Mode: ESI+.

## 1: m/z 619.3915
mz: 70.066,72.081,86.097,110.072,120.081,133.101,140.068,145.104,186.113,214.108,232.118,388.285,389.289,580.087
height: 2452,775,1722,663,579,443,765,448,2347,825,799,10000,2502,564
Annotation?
By mass alone: 86.097 C5H12N+, 72.081 C4H10N+, 70.066 C4H8N+. No confident formula. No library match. Retention time: 227 s.

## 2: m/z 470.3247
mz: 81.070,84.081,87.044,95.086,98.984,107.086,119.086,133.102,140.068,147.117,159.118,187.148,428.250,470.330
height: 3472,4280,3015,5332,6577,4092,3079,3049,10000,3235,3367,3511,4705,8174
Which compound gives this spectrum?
The ion is C29H44NO4+. This scan alone may not settle the call. Confidence 0.92. Retention time: 227 s.
Assigned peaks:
- 470.330 = C29H44NO4+ precursor
- 187.148 = C14H19+
- 159.118 = C12H15+
- 147.117 = C11H15+
- 133.102 = C10H13+
- 119.086 = C9H11+
- 107.086 = C8H11+
- 95.086 = C7H11+
- 87.044 = C4H7O2+
- 84.081 = C5H10N+
- 81.070 = C6H9+

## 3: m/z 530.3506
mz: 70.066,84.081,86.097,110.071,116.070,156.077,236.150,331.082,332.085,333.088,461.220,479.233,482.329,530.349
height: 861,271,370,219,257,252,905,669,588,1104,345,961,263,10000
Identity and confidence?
By mass alone: 116.070 C5H10NO2+, 86.097 C5H12N+, 84.081 C5H10N+, 70.066 C4H8N+. No confident formula. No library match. Retention time: 228 s.

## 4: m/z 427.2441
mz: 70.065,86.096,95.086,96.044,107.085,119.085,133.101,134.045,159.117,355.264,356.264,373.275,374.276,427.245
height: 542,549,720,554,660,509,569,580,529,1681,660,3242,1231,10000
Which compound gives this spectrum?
By mass alone: 159.117 C12H15+, 133.101 C10H13+, 119.085 C9H11+, 107.085 C8H11+, 95.086 C7H11+, 86.096 C5H12N+, 70.065 C4H8N+. No confident formula. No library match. Retention time: 229 s.

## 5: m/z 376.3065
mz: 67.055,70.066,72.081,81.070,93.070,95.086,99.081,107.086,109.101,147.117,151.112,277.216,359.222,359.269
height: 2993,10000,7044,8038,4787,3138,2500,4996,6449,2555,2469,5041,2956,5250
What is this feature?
Ion formula probably C20H42NO5+. Confidence 0.69. Retention time: 230 s.
Assigned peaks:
- 277.216 = C18H29O2+ (loss of C2H13NO3)
- 151.112 = C10H15O+
- 147.117 = C11H15+
- 109.101 = C8H13+
- 107.086 = C8H11+
- 99.081 = C6H11O+
- 95.086 = C7H11+
- 93.070 = C7H9+
- 81.070 = C6H9+
- 67.055 = C5H7+

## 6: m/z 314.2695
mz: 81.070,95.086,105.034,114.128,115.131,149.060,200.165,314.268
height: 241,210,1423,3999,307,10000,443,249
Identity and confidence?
Ion formula probably C18H36NO3+. This scan alone may not settle the call. Retention time: 230 s.

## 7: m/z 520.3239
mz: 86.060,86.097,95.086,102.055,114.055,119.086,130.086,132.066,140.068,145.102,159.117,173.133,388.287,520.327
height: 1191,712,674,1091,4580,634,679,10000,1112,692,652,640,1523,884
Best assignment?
By mass alone: 173.133 C13H17+, 159.117 C12H15+, 145.102 C11H13+, 132.066 C5H10NO3+, 119.086 C9H11+, 114.055 C5H8NO2+, 102.055 C4H8NO2+, 95.086 C7H11+, 86.097 C5H12N+, 86.060 C4H8NO+. Tentative formulas, best first: C27H47NNaO7+, score 0.17. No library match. Retention time: 231 s.

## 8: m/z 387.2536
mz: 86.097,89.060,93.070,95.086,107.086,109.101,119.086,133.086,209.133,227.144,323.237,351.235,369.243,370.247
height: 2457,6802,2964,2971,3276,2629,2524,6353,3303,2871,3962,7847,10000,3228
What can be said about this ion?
Mass differences fit H2O to 369.243, CH2O2 + H2O to 323.237. By mass alone: 133.086 C6H13O3+, 119.086 C9H11+, 109.101 C8H13+, 107.086 C8H11+, 95.086 C7H11+, 93.070 C7H9+, 89.060 C4H9O2+, 86.097 C5H12N+. No confident formula. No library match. Retention time: 232 s.

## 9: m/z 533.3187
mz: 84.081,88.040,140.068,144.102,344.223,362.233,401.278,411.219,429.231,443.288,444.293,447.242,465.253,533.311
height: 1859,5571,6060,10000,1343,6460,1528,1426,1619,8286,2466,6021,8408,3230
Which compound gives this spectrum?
Ion formula probably C27H46N2NaO7+. Another ion of the same compound would help confirm this. Confidence 0.70. Retention time: 233 s.
Assigned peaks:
- 401.278 = C22H38N2NaO3+
- 362.233 = C21H32NO4+
- 344.223 = C21H30NO3+
- 144.102 = C7H14NO2+
- 140.068 = C5H11NNaO2+
- 88.040 = C3H6NO2+
- 84.081 = C5H10N+

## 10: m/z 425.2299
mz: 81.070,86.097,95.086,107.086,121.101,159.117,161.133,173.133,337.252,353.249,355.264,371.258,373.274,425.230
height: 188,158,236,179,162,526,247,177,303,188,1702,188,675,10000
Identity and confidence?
The ion is C24H34NaO5+. Another ion of the same compound would help confirm this. Retention time: 234 s.

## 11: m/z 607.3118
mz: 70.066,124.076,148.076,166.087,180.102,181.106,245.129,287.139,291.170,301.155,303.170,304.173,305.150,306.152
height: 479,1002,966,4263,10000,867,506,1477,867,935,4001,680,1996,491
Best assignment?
Ion formula probably C33H43N4O7+. Likely class: Tetrapyrroles and derivatives. Confidence 0.82. Retention time: 234 s.
Assigned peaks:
- 305.150 = C16H21N2O4+
- 303.170 = C17H23N2O3+
- 301.155 = C17H21N2O3+
- 291.170 = C16H23N2O3+
- 287.139 = C16H19N2O3+
- 245.129 = C14H17N2O2+
- 180.102 = C10H14NO2+
- 166.087 = C9H12NO2+
- 148.076 = C9H10NO+
- 124.076 = C7H10NO+
- 70.066 = C4H8N+

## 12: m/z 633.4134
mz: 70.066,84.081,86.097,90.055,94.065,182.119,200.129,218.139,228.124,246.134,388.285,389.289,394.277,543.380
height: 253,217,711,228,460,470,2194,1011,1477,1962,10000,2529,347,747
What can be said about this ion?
By mass alone: 86.097 C5H12N+. Tentative formulas, best first: C35H57N2O8+, score 0.08. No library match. Retention time: 237 s.

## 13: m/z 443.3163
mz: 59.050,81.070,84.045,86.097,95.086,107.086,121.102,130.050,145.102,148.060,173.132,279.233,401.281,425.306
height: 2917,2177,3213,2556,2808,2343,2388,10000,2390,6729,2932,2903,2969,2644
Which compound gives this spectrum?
Mass differences fit H2O to 425.306. By mass alone: 173.132 C13H17+, 145.102 C11H13+, 130.050 C5H8NO3+, 121.102 C9H13+, 107.086 C8H11+, 95.086 C7H11+, 86.097 C5H12N+, 84.045 C4H6NO+, 81.070 C6H9+, 59.050 C3H7O+. No confident formula. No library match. Retention time: 238 s.

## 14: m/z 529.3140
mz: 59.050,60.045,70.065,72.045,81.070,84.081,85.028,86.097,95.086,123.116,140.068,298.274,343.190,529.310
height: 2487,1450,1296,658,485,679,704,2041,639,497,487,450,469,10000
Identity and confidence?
By mass alone: 123.116 C9H15+, 95.086 C7H11+, 86.097 C5H12N+, 85.028 C4H5O2+, 84.081 C5H10N+, 81.070 C6H9+, 72.045 C3H6NO+, 70.065 C4H8N+, 60.045 C2H6NO+, 59.050 C3H7O+. No confident formula. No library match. Retention time: 239 s.

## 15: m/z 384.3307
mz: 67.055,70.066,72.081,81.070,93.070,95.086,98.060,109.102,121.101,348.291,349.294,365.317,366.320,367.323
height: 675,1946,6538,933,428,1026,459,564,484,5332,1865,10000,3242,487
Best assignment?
C22H43N2O3+; most likely C22H42N2O3 as [M+H]+. No structure assigned. The selected precursor is its M+1 isotope peak. Confidence 0.74. Retention time: 240 s.

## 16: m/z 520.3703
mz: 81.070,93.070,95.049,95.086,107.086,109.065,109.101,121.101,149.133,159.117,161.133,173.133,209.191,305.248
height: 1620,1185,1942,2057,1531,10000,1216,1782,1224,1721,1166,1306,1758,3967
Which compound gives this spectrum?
By mass alone: 173.133 C13H17+, 161.133 C12H17+, 159.117 C12H15+, 149.133 C11H17+, 121.101 C9H13+, 109.101 C8H13+, 107.086 C8H11+, 95.086 C7H11+, 93.070 C7H9+, 81.070 C6H9+. No confident formula. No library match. Retention time: 242 s.

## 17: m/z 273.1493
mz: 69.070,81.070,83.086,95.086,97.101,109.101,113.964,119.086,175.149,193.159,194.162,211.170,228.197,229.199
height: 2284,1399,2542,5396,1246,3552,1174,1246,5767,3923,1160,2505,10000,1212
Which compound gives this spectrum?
Ion formula probably C17H21O3+. Confidence 0.55. Retention time: 246 s.
Assigned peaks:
- 175.149 = C13H19+ (loss of C4H2O3)
- 119.086 = C9H11+
- 109.101 = C8H13+
- 97.101 = C7H13+
- 95.086 = C7H11+
- 83.086 = C6H11+
- 81.070 = C6H9+
- 69.070 = C5H9+

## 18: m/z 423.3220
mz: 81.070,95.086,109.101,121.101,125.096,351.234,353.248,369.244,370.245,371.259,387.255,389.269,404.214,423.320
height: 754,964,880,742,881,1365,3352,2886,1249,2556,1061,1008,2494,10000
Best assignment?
By mass alone: 121.101 C9H13+, 109.101 C8H13+, 95.086 C7H11+, 81.070 C6H9+. No confident formula. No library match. Retention time: 251 s.

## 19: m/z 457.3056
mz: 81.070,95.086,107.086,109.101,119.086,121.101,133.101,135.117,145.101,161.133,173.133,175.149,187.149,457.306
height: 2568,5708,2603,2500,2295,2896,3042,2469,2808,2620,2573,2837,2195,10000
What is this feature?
By mass alone: 173.133 C13H17+, 161.133 C12H17+, 145.101 C11H13+, 135.117 C10H15+, 133.101 C10H13+, 121.101 C9H13+, 119.086 C9H11+, 109.101 C8H13+, 107.086 C8H11+, 95.086 C7H11+, 81.070 C6H9+. Tentative formulas, best first: C27H41N2O4+, score 0.32. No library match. Retention time: 253 s.

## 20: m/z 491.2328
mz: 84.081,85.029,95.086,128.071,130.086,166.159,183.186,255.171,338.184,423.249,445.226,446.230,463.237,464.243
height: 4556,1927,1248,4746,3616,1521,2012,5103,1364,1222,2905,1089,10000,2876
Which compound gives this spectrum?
Mass differences fit CO to 463.237, CH2O2 to 445.226. By mass alone: 166.159 C11H20N+, 95.086 C7H11+, 85.029 C4H5O2+, 84.081 C5H10N+. No confident formula. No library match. Retention time: 253 s.

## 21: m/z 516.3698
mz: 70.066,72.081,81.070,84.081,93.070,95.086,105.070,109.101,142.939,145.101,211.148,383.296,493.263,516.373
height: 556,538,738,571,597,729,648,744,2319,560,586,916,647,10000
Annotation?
By mass alone: 145.101 C11H13+, 109.101 C8H13+, 105.070 C8H9+, 95.086 C7H11+, 93.070 C7H9+, 84.081 C5H10N+, 81.070 C6H9+, 72.081 C4H10N+, 70.066 C4H8N+. No confident formula. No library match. Retention time: 255 s.

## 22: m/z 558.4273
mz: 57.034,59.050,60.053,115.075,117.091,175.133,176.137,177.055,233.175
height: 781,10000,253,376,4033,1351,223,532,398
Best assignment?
By mass alone: 59.050 C3H7O+, 57.034 C3H5O+. Tentative formulas, best first: C31H61NO5P+, score 0.31; C33H56N3O4+, score 0.21. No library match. Retention time: 258 s.

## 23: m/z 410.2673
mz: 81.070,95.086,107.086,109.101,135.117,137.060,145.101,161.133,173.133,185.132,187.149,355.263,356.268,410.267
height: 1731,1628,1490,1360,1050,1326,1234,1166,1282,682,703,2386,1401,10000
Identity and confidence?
Ion formula probably C24H37NNaO3+. Another ion of the same compound would help confirm this. Confidence 0.70. Retention time: 259 s.
Assigned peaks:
- 410.267 = C24H37NNaO3+ precursor
- 356.268 = C22H37NaO2+•
- 187.149 = C14H19+
- 185.132 = C14H17+
- 173.133 = C13H17+
- 161.133 = C12H17+
- 145.101 = C11H13+
- 137.060 = C8H9O2+
- 135.117 = C10H15+
- 109.101 = C8H13+
- 107.086 = C8H11+
- 95.086 = C7H11+
- 81.070 = C6H9+

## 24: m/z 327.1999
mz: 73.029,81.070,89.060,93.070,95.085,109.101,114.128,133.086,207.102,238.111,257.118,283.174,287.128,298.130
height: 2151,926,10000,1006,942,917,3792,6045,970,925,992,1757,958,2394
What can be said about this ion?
C18H31O3S+; most likely C18H30O3S as [M+H]+. No structure assigned. Likely class: Benzene and substituted derivatives. Confidence 0.81. Retention time: 263 s.
Assigned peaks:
- 283.174 = C16H27O2S+ (loss of C2H4O)
- 207.102 = C12H15O3+
- 109.101 = C8H13+
- 95.085 = C7H11+
- 93.070 = C7H9+
- 81.070 = C6H9+
- 73.029 = C3H5O2+

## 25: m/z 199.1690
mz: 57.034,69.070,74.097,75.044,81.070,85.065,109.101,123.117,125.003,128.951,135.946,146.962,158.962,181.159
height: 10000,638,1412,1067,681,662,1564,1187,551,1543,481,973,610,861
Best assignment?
C12H23O2+; most likely C12H22O2 as [M+H]+. No structure assigned. Confidence 0.79. Retention time: 263 s.
Assigned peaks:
- 181.159 = C12H21O+ (loss of H2O)
- 123.117 = C9H15+ (loss of C3H8O2)
- 109.101 = C8H13+ (loss of C4H10O2)
- 85.065 = C5H9O+
- 81.070 = C6H9+
- 75.044 = C3H7O2+
- 69.070 = C5H9+
- 57.034 = C3H5O+

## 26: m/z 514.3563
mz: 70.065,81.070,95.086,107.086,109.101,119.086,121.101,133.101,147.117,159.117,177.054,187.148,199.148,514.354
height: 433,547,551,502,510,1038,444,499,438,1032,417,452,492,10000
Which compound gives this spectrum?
By mass alone: 159.117 C12H15+, 147.117 C11H15+, 133.101 C10H13+, 121.101 C9H13+, 119.086 C9H11+, 109.101 C8H13+, 107.086 C8H11+, 95.086 C7H11+, 81.070 C6H9+, 70.065 C4H8N+. Tentative formulas, best first: C28H52NO5S+, score 0.46. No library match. Retention time: 264 s.

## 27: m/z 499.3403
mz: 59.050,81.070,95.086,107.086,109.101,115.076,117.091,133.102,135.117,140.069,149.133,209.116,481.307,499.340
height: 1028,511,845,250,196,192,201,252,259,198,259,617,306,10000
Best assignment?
By mass alone: 149.133 C11H17+, 135.117 C10H15+, 133.102 C10H13+, 115.076 C6H11O2+, 109.101 C8H13+, 107.086 C8H11+, 95.086 C7H11+, 81.070 C6H9+, 59.050 C3H7O+. No confident formula. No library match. Retention time: 270 s.

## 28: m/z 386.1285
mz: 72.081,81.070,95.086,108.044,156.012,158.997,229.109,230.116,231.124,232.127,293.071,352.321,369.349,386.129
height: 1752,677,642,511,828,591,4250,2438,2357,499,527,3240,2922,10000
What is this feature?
Ion formula probably C18H20N5O3S+. Confidence 0.59. Retention time: 272 s.
Assigned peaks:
- 386.129 = C18H20N5O3S+ precursor
- 293.071 = C12H13N4O3S+ (loss of C6H7N)
- 231.124 = C12H15N4O+
- 230.116 = C12H14N4O+•
- 229.109 = C12H13N4O+
- 156.012 = C6H6NO2S+
- 108.044 = C6H6NO+
- 95.086 = C7H11+
- 81.070 = C6H9+
- 72.081 = C4H10N+

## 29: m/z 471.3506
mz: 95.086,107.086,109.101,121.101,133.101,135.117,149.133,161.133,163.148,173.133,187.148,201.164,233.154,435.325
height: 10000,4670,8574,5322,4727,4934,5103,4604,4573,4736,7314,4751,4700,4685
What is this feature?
C30H47O4+; most likely C30H46O4 as [M+H]+. No structure assigned. Likely class: Prenol lipids. Confidence 0.79. Retention time: 272 s.
Assigned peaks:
- 435.325 = C30H43O2+ (loss of 2 H2O)
- 233.154 = C15H21O2+
- 201.164 = C15H21+
- 187.148 = C14H19+
- 173.133 = C13H17+
- 163.148 = C12H19+
- 161.133 = C12H17+
- 149.133 = C11H17+
- 135.117 = C10H15+
- 133.101 = C10H13+
- 121.101 = C9H13+
- 109.101 = C8H13+
- 107.086 = C8H11+
- 95.086 = C7H11+

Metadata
Species: Mus musculus
Instrument: QExactive
Strain: DBA/2J
Material: feces
Time: 1 week
Project: Mouse Paroxetine administration
